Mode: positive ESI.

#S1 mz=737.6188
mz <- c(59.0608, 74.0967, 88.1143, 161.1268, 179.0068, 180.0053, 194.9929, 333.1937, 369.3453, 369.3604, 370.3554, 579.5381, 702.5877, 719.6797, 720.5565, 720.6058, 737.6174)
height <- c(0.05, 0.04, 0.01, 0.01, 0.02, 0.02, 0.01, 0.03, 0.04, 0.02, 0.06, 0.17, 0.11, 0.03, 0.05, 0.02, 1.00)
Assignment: Small ions: 74.0967 C4H12N+, 59.0608 C2H7N2+. No confident formula. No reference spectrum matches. It comes off at 502 s.

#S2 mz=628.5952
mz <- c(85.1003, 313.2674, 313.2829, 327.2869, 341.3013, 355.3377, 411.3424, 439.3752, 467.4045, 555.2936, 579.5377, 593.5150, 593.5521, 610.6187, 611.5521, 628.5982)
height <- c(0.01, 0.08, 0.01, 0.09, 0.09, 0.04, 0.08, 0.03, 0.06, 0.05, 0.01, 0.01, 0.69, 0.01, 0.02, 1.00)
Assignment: Tentative composition C40H79NNaO2+. Another ion of the same compound would help confirm this. It comes off at 517 s.

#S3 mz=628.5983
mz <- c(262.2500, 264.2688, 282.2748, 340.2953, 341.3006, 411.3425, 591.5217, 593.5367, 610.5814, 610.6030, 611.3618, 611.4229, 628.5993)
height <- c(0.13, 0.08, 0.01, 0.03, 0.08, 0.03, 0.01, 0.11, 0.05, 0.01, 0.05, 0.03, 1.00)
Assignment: Tentative composition C42H78NO2+. Another ion of the same compound would help confirm this. It comes off at 488 s.

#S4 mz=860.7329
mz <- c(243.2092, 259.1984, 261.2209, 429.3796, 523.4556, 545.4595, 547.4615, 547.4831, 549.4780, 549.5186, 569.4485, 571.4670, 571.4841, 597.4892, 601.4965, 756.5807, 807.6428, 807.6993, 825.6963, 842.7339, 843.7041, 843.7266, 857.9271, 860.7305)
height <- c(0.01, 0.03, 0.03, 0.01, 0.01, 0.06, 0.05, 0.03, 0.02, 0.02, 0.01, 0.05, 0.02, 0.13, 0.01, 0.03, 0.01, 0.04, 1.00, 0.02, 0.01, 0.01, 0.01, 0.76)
label <- c(NA, NA, NA, NA, NA, "C35H61O4+", NA, NA, NA, NA, NA, NA, NA, NA, NA, NA, NA, NA, "C53H93O6+ (loss of H2O + NH3)", NA, NA, NA, NA, "C53H98NO7+ precursor")
Assignment: Likely formula C53H94O7 ([M+NH4]+, ion C53H98NO7+). Class: Glycerolipids. Confidence 0.93. It comes off at 523 s.

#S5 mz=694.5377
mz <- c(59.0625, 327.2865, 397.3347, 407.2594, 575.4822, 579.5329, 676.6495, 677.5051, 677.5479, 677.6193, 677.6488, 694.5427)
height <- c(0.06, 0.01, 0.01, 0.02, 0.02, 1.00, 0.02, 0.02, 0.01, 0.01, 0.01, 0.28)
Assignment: Tentative composition C37H77NO8P+. Another ion of the same compound would help confirm this. It comes off at 523 s.

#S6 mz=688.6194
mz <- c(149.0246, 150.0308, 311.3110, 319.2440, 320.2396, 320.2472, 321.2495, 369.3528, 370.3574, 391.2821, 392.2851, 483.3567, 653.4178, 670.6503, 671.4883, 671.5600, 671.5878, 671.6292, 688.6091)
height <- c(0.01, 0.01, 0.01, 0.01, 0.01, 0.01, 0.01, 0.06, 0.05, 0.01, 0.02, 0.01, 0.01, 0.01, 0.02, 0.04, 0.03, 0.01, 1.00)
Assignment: The ion is C42H83NNaO4+. Another ion of the same compound would help confirm this. It comes off at 522 s.

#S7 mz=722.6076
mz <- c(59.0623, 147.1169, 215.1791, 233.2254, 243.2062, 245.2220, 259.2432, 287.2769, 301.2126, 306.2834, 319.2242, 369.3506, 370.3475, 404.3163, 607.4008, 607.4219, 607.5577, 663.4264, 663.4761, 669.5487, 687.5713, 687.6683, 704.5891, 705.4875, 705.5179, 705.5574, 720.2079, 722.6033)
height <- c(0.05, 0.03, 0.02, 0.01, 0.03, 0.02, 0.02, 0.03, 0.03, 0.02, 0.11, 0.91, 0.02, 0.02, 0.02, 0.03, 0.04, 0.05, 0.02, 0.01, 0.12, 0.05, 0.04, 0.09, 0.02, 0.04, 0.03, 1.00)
label <- c(NA, NA, NA, NA, NA, NA, NA, NA, NA, NA, NA, "C27H45+", NA, NA, NA, NA, NA, NA, NA, NA, "C47H75O3+ (loss of H2O + NH3)", NA, NA, NA, NA, NA, NA, "C47H80NO4+ precursor")
Assignment: Likely formula C47H76O4 ([M+NH4]+, ion C47H80NO4+). A better scan would help confirm this. Confidence 0.80. It comes off at 515 s.

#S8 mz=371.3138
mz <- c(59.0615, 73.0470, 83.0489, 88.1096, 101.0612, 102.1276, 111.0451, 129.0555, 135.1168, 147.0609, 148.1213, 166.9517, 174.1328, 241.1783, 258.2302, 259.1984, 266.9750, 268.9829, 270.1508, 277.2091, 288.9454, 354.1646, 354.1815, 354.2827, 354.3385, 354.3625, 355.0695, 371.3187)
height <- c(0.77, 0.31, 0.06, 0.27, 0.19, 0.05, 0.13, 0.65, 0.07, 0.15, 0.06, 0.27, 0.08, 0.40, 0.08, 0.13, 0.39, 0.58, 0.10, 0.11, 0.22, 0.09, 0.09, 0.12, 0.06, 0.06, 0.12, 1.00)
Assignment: Small ions: 135.1168 C10H15+, 129.0555 C6H9O3+, 111.0451 C6H7O2+, 102.1276 C6H16N+. No confident formula. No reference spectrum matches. It comes off at 499 s.

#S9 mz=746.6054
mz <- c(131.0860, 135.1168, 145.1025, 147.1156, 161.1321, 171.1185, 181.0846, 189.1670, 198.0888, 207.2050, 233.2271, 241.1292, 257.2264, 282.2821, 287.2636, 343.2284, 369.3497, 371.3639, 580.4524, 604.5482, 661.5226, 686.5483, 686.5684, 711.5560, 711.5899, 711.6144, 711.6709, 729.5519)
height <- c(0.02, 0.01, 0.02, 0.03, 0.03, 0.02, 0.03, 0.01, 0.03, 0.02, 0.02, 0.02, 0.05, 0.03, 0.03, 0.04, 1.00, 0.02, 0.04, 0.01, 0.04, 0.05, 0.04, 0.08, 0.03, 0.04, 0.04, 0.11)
label <- c(NA, NA, NA, NA, NA, NA, NA, NA, NA, NA, NA, NA, "C19H29+", NA, NA, NA, "C27H45+", NA, NA, NA, NA, "C46H72NO3+ (loss of C3H8O)", NA, NA, NA, NA, NA, NA)
Assignment: Probably CE 22:6;O2, C49H76O4, as [M+NH4]+. Confidence 0.74. It comes off at 523 s.

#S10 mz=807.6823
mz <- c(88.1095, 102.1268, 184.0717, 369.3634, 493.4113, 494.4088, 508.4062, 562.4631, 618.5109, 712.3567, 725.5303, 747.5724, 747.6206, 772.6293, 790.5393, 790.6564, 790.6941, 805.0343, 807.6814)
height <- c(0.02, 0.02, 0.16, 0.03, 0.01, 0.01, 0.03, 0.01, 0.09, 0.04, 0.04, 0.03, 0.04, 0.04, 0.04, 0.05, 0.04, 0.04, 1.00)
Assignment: Neutral losses: NH3 to 790.6564. Small ions: 102.1268 C6H16N+. No confident formula. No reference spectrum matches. It comes off at 510 s.

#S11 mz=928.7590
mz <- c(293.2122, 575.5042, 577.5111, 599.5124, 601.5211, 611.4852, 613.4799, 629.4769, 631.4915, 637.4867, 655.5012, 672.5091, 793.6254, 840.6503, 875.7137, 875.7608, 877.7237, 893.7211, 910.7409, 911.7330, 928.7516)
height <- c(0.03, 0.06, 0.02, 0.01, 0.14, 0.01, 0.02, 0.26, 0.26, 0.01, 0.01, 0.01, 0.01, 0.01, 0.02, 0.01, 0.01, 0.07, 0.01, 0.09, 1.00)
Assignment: Neutral losses: NH3 to 911.7330, H2O + NH3 to 893.7211. No confident formula. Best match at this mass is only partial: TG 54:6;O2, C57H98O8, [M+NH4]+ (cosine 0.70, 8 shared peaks). It comes off at 523 s.

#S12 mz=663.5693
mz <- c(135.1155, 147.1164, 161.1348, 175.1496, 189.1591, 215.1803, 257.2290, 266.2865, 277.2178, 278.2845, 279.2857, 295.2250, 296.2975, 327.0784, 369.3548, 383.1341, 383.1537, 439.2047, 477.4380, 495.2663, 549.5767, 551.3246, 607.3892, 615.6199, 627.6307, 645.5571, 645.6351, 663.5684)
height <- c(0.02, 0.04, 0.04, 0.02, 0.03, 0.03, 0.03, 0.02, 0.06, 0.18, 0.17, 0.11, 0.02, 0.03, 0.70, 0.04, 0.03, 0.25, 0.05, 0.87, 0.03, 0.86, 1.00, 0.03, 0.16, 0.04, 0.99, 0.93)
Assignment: The ion is C45H75O3+. A better scan would help confirm this. It comes off at 515 s.

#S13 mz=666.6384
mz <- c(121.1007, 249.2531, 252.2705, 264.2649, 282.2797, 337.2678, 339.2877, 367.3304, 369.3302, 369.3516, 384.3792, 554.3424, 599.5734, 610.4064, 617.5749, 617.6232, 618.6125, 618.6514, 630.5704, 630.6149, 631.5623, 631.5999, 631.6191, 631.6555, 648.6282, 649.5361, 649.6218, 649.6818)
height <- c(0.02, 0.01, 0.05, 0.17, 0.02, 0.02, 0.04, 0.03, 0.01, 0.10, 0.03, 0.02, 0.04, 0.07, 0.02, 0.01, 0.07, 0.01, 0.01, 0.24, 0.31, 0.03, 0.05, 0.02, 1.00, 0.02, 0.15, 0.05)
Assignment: Neutral losses: H2O to 648.6282, 2 H2O to 630.6149. No confident formula. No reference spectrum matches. It comes off at 522 s.

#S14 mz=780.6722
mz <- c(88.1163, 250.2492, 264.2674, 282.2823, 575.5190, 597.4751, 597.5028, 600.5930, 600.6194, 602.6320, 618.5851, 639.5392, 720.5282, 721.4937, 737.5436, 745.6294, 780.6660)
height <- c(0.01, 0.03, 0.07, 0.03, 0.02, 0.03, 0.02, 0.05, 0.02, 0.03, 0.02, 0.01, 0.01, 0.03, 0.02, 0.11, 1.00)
label <- c(NA, NA, "C18H34N+", NA, NA, "C35H65O7+", NA, "C37H78NO4+", NA, NA, "C40H76NO3+", NA, NA, NA, NA, "C47H85O6+ (loss of H2O + NH3)", "C47H90NO7+ precursor")
Assignment: Probably HexCer 41:1;O2, C47H91NO8, as [M+H-H2O]+. Confidence 0.80. It comes off at 491 s.

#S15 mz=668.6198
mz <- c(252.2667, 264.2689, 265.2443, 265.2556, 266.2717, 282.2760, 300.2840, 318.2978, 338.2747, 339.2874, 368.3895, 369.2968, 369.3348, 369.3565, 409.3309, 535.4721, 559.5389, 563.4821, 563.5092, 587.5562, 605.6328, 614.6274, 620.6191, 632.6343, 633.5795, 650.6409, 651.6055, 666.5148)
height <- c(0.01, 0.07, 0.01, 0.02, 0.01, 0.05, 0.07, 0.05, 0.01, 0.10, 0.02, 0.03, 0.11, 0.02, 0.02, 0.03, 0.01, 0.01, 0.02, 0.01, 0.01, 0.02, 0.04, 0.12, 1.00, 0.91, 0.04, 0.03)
label <- c(NA, "C18H34N+", NA, NA, NA, NA, NA, NA, NA, "C21H39O3+", NA, NA, "C23H45O3+", NA, NA, NA, NA, NA, NA, NA, NA, NA, NA, NA, "C41H77O4+ (loss of H2O + NH3)", NA, NA, NA)
Assignment: Likely formula C41H78O5 ([M+NH4]+, ion C41H82NO5+). Class: Glycerolipids. A better scan would help confirm this. Confidence 0.87. It comes off at 517 s.

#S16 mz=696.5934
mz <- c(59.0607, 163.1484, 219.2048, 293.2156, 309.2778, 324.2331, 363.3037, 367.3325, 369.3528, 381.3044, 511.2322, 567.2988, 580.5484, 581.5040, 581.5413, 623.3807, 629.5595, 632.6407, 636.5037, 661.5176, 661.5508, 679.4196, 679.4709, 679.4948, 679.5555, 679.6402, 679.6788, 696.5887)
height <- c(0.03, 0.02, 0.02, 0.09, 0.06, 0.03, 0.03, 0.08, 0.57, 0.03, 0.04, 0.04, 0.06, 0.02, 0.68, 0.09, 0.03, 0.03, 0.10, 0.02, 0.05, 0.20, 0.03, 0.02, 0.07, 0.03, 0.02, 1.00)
label <- c(NA, NA, NA, "C21H27N+•", "C20H37O2+", "C22H30NO+", "C27H39+", NA, "C27H45+", NA, NA, NA, "C40H70NO+", NA, NA, NA, NA, NA, NA, NA, NA, NA, NA, NA, NA, NA, NA, "C45H78NO4+ precursor")
Assignment: Tentative composition C45H78NO4+. Confidence 0.59. It comes off at 505 s.

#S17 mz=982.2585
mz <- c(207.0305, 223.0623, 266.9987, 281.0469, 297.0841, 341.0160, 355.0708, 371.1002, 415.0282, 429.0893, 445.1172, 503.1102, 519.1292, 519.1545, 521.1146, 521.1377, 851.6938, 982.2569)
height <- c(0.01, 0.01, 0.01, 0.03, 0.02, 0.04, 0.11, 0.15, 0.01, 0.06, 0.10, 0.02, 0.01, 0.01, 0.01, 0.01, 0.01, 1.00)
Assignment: Reads as siloxane background ion. Confidence 0.95. It comes off at 498 s.

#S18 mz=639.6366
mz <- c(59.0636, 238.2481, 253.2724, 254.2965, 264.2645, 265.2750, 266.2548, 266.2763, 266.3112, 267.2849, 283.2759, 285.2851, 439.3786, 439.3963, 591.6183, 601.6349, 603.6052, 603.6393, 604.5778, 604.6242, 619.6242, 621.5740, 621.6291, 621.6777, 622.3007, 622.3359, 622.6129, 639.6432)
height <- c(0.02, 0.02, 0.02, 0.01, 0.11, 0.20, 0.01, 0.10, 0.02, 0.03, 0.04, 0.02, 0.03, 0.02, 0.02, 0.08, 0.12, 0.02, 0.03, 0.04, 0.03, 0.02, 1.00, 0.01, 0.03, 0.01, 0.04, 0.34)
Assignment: Neutral losses: H2O to 621.6291. Tentative formulas, best first: C40H83N2O3+ (43% of fragment height). The first would be C40H82N2O3 as [M+H]+. If C40H83N2O3+: main product ions: 621.6291 C40H81N2O2+, 283.2759 C17H35N2O+. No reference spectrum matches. It comes off at 522 s.

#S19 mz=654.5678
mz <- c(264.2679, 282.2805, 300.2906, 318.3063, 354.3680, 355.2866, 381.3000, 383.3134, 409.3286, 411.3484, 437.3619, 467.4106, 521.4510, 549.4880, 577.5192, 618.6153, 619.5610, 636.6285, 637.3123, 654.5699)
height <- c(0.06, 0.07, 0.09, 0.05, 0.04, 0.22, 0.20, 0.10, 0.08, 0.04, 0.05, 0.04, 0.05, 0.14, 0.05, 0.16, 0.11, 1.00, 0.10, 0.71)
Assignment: Tentative composition C39H76NO6+. It comes off at 507 s.

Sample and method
Method: positive mode QTOF lipidomics
Run type: pooled QC
Dataset: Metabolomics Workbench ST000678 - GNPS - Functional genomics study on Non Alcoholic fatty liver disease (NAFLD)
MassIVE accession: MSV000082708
